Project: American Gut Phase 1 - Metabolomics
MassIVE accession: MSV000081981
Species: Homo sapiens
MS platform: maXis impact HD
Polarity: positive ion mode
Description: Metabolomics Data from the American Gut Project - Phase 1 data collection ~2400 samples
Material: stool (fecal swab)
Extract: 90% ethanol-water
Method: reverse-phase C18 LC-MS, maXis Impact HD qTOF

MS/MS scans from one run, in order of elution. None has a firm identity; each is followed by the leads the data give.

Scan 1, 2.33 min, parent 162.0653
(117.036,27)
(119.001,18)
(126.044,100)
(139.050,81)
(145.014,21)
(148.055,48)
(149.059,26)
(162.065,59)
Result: Precursor loses 2 H2O to 126.044.

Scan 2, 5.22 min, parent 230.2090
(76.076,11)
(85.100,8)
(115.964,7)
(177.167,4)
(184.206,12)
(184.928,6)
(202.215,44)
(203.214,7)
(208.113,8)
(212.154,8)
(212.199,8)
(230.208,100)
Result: Precursor loses H2O to 212.199, CO to 202.215. Fragments with one fitting formula: 85.100 C6H13+.

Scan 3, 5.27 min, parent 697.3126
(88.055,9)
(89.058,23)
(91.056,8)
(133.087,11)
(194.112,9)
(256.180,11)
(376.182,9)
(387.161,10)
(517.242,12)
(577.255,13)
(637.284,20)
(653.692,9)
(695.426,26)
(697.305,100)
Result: Not annotated.

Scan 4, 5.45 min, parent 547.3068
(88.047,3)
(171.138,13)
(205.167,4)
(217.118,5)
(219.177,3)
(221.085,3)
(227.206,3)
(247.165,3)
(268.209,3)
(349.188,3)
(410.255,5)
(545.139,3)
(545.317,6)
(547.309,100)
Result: Fragments with one fitting formula: 171.138 C10H19O2+.

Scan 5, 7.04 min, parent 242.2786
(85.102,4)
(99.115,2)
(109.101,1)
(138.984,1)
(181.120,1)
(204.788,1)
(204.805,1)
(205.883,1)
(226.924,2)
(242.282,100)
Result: Not annotated.
